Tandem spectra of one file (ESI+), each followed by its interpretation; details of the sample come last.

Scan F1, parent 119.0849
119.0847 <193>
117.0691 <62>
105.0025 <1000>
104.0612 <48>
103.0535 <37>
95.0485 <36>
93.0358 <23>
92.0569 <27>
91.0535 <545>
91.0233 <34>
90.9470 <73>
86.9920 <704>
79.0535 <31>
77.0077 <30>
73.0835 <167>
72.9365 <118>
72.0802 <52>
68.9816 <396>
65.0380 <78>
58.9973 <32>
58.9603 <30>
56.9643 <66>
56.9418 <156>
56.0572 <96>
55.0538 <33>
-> Ion formula probably C9H11+. This ion alone may not settle the call. Some main peaks are unassigned, so the spectrum may be mixed. Eluted at 2.8 min.

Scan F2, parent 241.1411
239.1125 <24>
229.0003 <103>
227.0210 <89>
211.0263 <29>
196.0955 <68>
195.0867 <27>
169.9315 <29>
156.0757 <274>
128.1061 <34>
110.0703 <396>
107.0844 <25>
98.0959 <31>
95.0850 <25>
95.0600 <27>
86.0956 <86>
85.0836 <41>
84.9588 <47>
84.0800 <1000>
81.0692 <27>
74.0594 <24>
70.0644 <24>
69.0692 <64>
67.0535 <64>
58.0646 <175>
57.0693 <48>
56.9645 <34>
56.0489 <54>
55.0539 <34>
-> Fragments with one fitting formula: 156.0757 C6H10N3O2+, 110.0703 C5H8N3+, 86.0956 C5H12N+, 84.0800 C5H10N+, 69.0692 C5H9+, 67.0535 C5H7+, 58.0646 C3H8N+, 56.0489 C3H6N+. Commonly read as 110.0703 (histidine immonium), 84.0800 (lysine or pipecolate immonium), though other structures fit. Eluted at 2.8 min.

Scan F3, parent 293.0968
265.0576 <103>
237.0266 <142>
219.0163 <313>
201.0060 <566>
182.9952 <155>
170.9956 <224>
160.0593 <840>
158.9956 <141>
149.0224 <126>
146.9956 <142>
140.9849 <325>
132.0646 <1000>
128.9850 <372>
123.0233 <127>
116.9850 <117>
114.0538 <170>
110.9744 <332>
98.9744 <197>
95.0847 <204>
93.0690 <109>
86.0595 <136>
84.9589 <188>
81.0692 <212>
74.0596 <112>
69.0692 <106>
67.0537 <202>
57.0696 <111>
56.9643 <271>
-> Tentatively EDTA, O=C(O)CN(CCN(CC(=O)O)CC(=O)O)CC(=O)O (C10H16N2O8, [M+H]+). Eluted at 2.8 min.

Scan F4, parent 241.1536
241.1536 <1000> (C12H21N2O3+ (precursor))
229.0004 <84>
227.0211 <63>
211.0249 <22>
196.0960 <59> (C10H14NO3+ (C2H7N lost))
169.9321 <26>
156.0754 <23>
144.1011 <15> (C7H14NO2+ (C5H7NO lost))
135.1167 <13> (C10H15+ (C2H6N2O3 lost))
128.1060 <55> (C7H14NO+ (C5H7NO2 lost))
110.0704 <34>
107.0848 <11> (C8H11+ (C4H10N2O3 lost))
98.0955 <26> (C6H12N+ (C6H9NO3 lost))
95.0846 <18> (C7H11+ (C5H10N2O3 lost))
93.0695 <16> (C7H9+ (C5H12N2O3 lost))
92.0974 <11>
84.9589 <24>
84.0800 <151> (C5H10N+ (C7H11NO3 lost))
83.0847 <14> (C6H11+ (C6H10N2O3 lost))
81.0692 <18> (C6H9+ (C6H12N2O3 lost))
70.0644 <30> (C4H8N+ (C8H13NO3 lost))
69.0694 <24> (C5H9+ (C7H12N2O3 lost))
67.0535 <13> (C5H7+ (C7H14N2O3 lost))
58.0646 <184> (C3H8N+ (C9H13NO3 lost))
57.0694 <15> (C4H9+ (C8H12N2O3 lost))
57.0331 <13> (C3H5O+ (C9H16N2O2 lost))
56.9643 <23>
55.0537 <32> (C4H7+ (C8H14N2O3 lost))
-> Tentatively Ethamivan, CCN(CC)C(=O)c1ccc(O)c(OC)c1 (C12H17NO3, [M+NH4]+). Eluted at 2.9 min.
Ranked candidates for C12H17NO3 [M+NH4]+: 0.58 Ethamivan, CCN(CC)C(=O)c1ccc(O)c(OC)c1; 0.42 not listed

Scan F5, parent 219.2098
219.2104 <230> (C16H27+ (precursor))
203.1419 <1000>
186.9894 <144>
149.1320 <137> (C11H17+ (C5H10 lost))
145.0418 <186>
135.1158 <386> (C10H15+ (C6H12 lost))
133.1004 <129> (C10H13+ (C6H14 lost))
131.0848 <140>
121.1002 <566> (C9H13+ (C7H14 lost))
119.0846 <234> (C9H11+ (C7H16 lost))
109.1009 <134> (C8H13+ (C8H14 lost))
107.0847 <587> (C8H11+ (C8H16 lost))
105.0440 <164>
98.9746 <152>
95.0847 <273> (C7H11+ (C9H16 lost))
95.0483 <578>
93.0691 <606> (C7H9+ (C9H18 lost))
91.0533 <247> (C7H7+ (C9H20 lost))
84.9590 <283>
82.0280 <142>
81.0692 <421> (C6H9+ (C10H18 lost))
79.0536 <579> (C6H7+ (C10H20 lost))
74.0054 <184>
69.0692 <352> (C5H9+ (C11H18 lost))
67.0537 <395> (C5H7+ (C11H20 lost))
57.0694 <146> (C4H9+ (C12H18 lost))
56.9643 <414>
55.0538 <284> (C4H7+ (C12H20 lost))
-> The ion is C16H27+. Eluted at 2.9 min.

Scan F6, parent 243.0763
243.0773 <324> (C8H16N2NaO3S+ (precursor))
229.0004 <1000>
187.1477 <100>
173.1314 <100>
172.0406 <102> (C7H10NO2S+ (CH6NNaO lost))
161.1315 <176>
159.1153 <96>
147.1159 <165>
145.1008 <135>
135.1161 <106>
133.1004 <115>
131.0849 <87>
119.0853 <84>
112.0360 <182> (C3H7NNaO2+ (C5H9NOS lost))
109.1004 <129> (C8H13+ (H3N2NaO3S lost))
105.0691 <148> (C8H9+ (H7N2NaO3S lost))
95.0847 <242> (C7H11+ (CH5N2NaO3S lost))
93.0693 <90> (C7H9+ (CH7N2NaO3S lost))
91.0534 <121> (C7H7+ (CH9N2NaO3S lost))
84.9589 <222>
84.0802 <114> (C5H10N+ (C3H6NNaO3S lost))
81.0691 <236> (C6H9+ (C2H7N2NaO3S lost))
79.0538 <78> (C6H7+ (C2H9N2NaO3S lost))
69.0694 <104> (C5H9+ (C3H7N2NaO3S lost))
67.0537 <105> (C5H7+ (C3H9N2NaO3S lost))
57.0694 <191> (C4H9+ (C4H7N2NaO3S lost))
56.9645 <123>
55.0538 <125> (C4H7+ (C4H9N2NaO3S lost))
-> Ion C8H16N2NaO3S+, likely [M+Na]+ of C8H16N2O3S; structure open. Likely class: Carboxylic acids and derivatives. This ion alone may not settle the call. Eluted at 2.9 min.

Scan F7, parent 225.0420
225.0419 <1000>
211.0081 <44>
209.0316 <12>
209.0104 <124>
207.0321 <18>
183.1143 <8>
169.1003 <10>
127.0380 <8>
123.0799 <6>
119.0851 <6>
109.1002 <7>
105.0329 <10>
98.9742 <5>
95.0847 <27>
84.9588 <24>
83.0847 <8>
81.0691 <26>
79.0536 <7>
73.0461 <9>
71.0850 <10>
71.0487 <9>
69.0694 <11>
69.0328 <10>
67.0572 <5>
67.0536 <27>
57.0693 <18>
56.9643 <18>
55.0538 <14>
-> Fragments with one fitting formula: 83.0847 C6H11+, 81.0691 C6H9+, 79.0536 C6H7+, 71.0850 C5H11+, 71.0487 C4H7O+, 69.0694 C5H9+, 69.0328 C4H5O+, 67.0536 C5H7+, 57.0693 C4H9+, 55.0538 C4H7+. Eluted at 3.0 min.

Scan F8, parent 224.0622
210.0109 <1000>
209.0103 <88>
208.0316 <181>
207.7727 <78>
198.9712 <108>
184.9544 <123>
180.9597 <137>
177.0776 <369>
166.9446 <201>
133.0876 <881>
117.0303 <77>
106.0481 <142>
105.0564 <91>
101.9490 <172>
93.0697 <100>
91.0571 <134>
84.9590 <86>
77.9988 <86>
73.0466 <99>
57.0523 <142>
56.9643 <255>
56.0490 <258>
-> Fragments with one fitting formula: 56.0490 C3H6N+. Eluted at 3.0 min.

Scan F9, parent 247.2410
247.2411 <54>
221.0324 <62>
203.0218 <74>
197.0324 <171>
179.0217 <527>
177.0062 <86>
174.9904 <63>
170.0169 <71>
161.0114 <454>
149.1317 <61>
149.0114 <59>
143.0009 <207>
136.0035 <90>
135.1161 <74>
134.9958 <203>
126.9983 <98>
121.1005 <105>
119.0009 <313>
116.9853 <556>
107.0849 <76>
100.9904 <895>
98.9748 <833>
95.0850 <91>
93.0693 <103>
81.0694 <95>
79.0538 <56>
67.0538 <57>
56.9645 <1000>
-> Ion formula probably C18H31+. A better scan would help confirm this. Some main peaks are unassigned, so the spectrum may be mixed. Eluted at 3.0 min.

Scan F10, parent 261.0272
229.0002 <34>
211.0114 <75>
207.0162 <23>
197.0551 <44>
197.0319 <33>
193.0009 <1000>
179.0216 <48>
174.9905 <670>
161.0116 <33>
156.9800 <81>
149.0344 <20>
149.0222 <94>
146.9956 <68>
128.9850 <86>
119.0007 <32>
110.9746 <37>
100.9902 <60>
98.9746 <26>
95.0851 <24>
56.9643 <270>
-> Probably not a sample metabolite as such: calcium adduct ion, CaC8H13O7+. Eluted at 3.0 min.

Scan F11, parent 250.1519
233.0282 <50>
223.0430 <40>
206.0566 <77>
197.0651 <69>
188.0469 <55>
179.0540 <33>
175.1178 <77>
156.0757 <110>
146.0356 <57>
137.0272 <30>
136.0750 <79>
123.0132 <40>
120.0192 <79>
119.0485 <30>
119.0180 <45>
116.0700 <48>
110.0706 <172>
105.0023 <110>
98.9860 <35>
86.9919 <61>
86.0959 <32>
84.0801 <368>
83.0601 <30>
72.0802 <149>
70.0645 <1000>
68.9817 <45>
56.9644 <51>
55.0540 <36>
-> Fragments with one fitting formula: 156.0757 C6H10N3O2+, 110.0706 C5H8N3+, 84.0801 C5H10N+, 72.0802 C4H10N+, 70.0645 C4H8N+. Commonly read as 110.0706 (histidine immonium), 84.0801 (lysine or pipecolate immonium), 70.0645 (proline immonium), though other structures fit. Eluted at 3.0 min.

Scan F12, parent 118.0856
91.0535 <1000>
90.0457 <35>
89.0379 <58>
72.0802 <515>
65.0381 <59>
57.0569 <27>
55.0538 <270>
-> The ion is C5H12NO2+. Eluted at 3.0 min.

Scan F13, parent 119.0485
119.0485 <154> (C8H7O+ (precursor))
91.0536 <1000> (C7H7+ (CO lost))
65.0382 <389> (C5H5+ (C3H2O lost))
-> Ion C8H7O+, likely [M+H]+ of C8H6O; structure open. Eluted at 3.0 min.
Ranked candidates: 0.12 Benzofuran, c1ccc2occc2c1 as [M+H]+; 0.05 Phenylacetic acid, O=C(O)Cc1ccccc1 as [M+H-H2O]+; 0.05 Isobenzofuran, c1ccc2cocc2c1 as [M+H]+; 0.04 2-[(E)-but-1-en-3-ynyl]furan, C#CC=Cc1ccco1 as [M+H]+; 0.74 not listed

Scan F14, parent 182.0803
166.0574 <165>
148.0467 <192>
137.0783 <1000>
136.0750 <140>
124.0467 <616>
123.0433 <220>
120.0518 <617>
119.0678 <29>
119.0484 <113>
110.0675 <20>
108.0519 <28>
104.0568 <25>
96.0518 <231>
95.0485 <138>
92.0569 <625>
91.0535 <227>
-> The ion is C9H12NO3+. Some main peaks are unassigned, so the spectrum may be mixed. Eluted at 3.0 min.

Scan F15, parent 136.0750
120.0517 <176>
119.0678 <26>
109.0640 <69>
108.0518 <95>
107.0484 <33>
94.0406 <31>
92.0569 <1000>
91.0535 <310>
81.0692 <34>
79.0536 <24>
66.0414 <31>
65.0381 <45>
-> The ion is C8H10NO+. May be an in-source fragment. Some main peaks are unassigned, so the spectrum may be mixed. Eluted at 3.0 min.

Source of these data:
Species: Homo sapiens
Acquired on: Orbitrap Fusion Lumos
Material: plasma (NIST RM 8231 suite)
Group: suite 3 material B
Extract: cold ethanol protein precipitation
Method: C18 HSS T3, positive mode
Data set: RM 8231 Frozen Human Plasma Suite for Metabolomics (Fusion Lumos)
